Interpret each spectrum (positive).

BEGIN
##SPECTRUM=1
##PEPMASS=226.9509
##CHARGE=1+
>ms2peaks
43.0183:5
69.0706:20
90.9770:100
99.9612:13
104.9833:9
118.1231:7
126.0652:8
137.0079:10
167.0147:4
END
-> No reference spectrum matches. No confident formula.

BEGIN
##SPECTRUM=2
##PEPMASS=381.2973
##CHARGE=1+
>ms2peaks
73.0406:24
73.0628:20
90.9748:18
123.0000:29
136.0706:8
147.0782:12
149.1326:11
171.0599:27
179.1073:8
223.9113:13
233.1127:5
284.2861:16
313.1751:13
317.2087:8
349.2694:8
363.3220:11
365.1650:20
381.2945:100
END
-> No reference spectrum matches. No confident formula. Neutral losses: CH4O to 349.2694. By mass alone: 149.1326 C11H17+, 73.0406 C2H5N2O+.

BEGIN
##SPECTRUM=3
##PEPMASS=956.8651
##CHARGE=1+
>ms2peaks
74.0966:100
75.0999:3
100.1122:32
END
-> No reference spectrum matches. No confident formula. By mass alone: 100.1122 C6H14N+, 74.0966 C4H12N+.

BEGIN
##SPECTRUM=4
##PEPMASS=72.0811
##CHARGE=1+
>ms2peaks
42.0341:51 = C2H4N+ (C2H6 lost)
44.0505:100 = C2H6N+ (C2H4 lost)
44.1351:4
44.1508:3
55.9344:6
56.0504:3
57.0572:15
72.0811:24 = C4H10N+ (precursor)
END
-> Tentative composition C4H10N+. (p = 0.64).

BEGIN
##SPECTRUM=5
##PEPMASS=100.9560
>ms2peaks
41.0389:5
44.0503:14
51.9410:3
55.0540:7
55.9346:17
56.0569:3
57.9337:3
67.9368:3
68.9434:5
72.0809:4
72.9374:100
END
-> Likely inorganic or metal-containing ion. (p = 0.80).

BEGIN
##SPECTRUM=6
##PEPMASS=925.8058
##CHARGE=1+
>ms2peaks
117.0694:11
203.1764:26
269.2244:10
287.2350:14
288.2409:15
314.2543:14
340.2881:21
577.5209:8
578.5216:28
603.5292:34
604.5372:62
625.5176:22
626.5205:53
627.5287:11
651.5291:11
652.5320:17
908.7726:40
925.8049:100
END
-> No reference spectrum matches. No confident formula. Neutral losses: NH3 to 908.7726. By mass alone: 117.0694 C9H9+.

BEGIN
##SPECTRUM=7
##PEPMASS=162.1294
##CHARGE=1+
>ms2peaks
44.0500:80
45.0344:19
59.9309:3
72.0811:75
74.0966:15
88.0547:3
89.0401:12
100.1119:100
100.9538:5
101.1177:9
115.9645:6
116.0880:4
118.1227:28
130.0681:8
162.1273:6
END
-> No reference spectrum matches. No confident formula. By mass alone: 100.1119 C6H14N+, 74.0966 C4H12N+, 44.0500 C2H6N+.

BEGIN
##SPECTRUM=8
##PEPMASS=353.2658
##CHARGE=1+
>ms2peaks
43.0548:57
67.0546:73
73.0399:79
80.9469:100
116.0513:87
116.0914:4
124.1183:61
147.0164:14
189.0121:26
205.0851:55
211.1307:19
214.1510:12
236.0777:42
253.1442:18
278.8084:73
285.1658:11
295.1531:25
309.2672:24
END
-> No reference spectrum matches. No confident formula. By mass alone: 73.0399 C2H5N2O+, 67.0546 C5H7+, 43.0548 C3H7+.

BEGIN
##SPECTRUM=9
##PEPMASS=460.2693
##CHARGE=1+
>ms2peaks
46.0658:100 = C2H8N+
74.0965:11 = C4H12N+
90.9756:4
91.0359:5
107.0856:4 = C8H11+
119.0845:45 = C9H11+
135.0802:16 = C9H11O+
137.8850:6
195.0029:8
212.9714:6
331.1387:4
354.8232:7
367.8024:6
386.8865:5
397.2034:7
415.2125:4 = C24H31O6+ (C2H7N lost)
427.8138:6
428.8237:11
END
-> Tentative composition C26H38NO6+. (p = 0.53).

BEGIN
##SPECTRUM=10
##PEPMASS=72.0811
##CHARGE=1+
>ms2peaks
42.0339:10 = C2H4N+ (C2H6 lost)
44.0500:100 = C2H6N+ (C2H4 lost)
55.9570:4
57.0568:21
72.0811:18 = C4H10N+ (precursor)
END
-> Tentative composition C4H10N+. (p = 0.59).

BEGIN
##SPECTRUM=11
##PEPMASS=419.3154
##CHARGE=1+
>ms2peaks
43.0549:32 = C3H7+
44.0568:5
57.0702:28 = C4H9+
58.0728:5
71.0860:81 = C5H11+
85.1014:75 = C6H13+
90.9778:7
149.0228:100 = C8H5O3+
167.0677:3
310.8004:5
311.7966:6
312.8105:4
419.3174:4 = C26H43O4+ (precursor)
END
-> Tentatively Diisononyl phthalate, CC(C)CCCCCCOC(=O)c1ccccc1C(=O)OCCCCCCC(C)C or a related isomer (C26H42O4, [M+H]+). (p = 0.69).
Chance of each structure for C26H42O4 [M+H]+: 0.69 Diisononyl phthalate, CC(C)CCCCCCOC(=O)c1ccccc1C(=O)OCCCCCCC(C)C | 0.08 Bis(3,5,5-trimethylhexyl) phthalate, CC(CCOC(=O)c1ccccc1C(=O)OCCC(C)CC(C)(C)C)CC(C)(C)C | 0.23 other

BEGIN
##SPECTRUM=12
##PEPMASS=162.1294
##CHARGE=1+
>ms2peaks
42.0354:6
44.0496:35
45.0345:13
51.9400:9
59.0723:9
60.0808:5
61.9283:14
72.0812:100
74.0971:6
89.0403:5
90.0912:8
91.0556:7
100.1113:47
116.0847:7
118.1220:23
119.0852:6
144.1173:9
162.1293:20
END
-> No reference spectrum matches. No confident formula. By mass alone: 119.0852 C9H11+, 100.1113 C6H14N+, 60.0808 C3H10N+, 44.0496 C2H6N+.

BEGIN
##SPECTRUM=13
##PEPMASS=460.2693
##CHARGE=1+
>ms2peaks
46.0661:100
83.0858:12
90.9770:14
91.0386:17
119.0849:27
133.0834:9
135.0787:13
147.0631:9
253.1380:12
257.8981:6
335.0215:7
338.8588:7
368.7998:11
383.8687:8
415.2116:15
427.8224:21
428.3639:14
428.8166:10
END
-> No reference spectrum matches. No confident formula. Neutral losses: C2H7N to 415.2116. By mass alone: 119.0849 C9H11+, 91.0386 C3H7O3+, 83.0858 C6H11+, 46.0661 C2H8N+.

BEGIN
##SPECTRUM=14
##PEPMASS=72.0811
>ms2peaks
42.0346:29 = C2H4N+ (C2H6 lost)
44.0503:100 = C2H6N+ (C2H4 lost)
55.9357:9
55.9567:6
70.0642:4
72.0819:12
END
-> Tentative composition C4H10N+. (p = 0.59).

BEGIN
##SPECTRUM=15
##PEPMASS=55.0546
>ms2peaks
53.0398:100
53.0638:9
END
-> Tentative composition C4H7+. Possibly formed in the source.

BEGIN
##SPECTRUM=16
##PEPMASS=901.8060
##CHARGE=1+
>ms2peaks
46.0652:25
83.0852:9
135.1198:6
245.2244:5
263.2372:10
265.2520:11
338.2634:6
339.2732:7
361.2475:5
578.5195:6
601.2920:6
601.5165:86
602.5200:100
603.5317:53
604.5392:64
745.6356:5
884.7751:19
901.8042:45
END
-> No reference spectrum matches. No confident formula. Neutral losses: NH3 to 884.7751. By mass alone: 83.0852 C6H11+, 46.0652 C2H8N+.

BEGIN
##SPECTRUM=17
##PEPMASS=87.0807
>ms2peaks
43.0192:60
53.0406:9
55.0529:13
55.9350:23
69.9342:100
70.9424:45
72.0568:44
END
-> Tentative composition C5H11O+. The call may need more than this one scan. Some main peaks are unassigned, so the spectrum may be mixed.

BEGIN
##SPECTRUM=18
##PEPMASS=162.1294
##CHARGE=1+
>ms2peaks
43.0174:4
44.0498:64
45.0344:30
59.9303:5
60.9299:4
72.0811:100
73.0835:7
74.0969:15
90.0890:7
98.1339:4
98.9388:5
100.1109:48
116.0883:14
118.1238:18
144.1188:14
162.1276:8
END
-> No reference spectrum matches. No confident formula. Neutral losses: H2O to 144.1188, C2H6O to 116.0883. By mass alone: 100.1109 C6H14N+, 44.0498 C2H6N+.

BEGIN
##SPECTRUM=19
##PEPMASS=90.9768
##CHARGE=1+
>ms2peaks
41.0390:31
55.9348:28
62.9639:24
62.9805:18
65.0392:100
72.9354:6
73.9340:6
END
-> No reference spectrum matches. No confident formula.

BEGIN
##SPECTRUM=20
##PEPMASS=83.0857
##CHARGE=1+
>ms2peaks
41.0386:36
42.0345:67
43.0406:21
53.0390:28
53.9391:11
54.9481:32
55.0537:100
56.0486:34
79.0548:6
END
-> The ion is C6H11+.

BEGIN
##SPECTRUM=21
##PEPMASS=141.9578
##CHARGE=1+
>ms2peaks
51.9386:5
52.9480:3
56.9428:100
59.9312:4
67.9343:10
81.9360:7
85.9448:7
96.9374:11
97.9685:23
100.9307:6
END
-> Likely inorganic or metal-containing ion. (p = 0.80).

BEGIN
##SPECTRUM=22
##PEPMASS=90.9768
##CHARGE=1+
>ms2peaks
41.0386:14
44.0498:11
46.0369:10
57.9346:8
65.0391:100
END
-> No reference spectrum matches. No confident formula.

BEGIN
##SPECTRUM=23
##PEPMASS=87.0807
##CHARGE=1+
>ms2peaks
43.0186:38 = C2H3O+ (C3H8 lost)
44.0497:44
45.0337:58 = C2H5O+ (C3H6 lost)
53.0389:71 = C4H5+ (CH6O lost)
55.0544:89 = C4H7+ (CH4O lost)
56.9427:39
59.0503:58 = C3H7O+ (C2H4 lost)
69.9335:100
69.9601:5
70.9436:18
72.0423:74
72.0795:3
END
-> C5H11O+; most likely C5H10O as [M+H]+. No structure assigned. (p = 0.89).
Chance of each structure for C5H10O [M+H]+: 0.13 2-Pentanone, CCCC(C)=O | 0.04 Isovaleraldehyde, CC(C)CC=O | 0.83 other

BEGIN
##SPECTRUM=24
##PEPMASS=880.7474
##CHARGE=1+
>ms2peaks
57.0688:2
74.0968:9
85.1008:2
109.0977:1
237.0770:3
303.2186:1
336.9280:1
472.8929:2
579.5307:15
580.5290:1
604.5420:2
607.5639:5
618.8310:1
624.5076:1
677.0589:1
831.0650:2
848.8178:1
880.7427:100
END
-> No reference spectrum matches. No confident formula. By mass alone: 85.1008 C6H13+, 74.0968 C4H12N+, 57.0688 C4H9+.

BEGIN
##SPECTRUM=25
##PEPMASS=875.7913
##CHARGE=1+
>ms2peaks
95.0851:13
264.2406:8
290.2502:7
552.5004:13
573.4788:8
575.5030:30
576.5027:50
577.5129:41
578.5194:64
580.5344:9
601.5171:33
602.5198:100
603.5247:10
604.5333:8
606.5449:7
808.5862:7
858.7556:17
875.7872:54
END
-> The ion is C55H104NO6+. The selected precursor is its M+1 isotope peak.

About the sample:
Species: Homo sapiens
MS platform: 6545 Q-TOF LC/MS
Data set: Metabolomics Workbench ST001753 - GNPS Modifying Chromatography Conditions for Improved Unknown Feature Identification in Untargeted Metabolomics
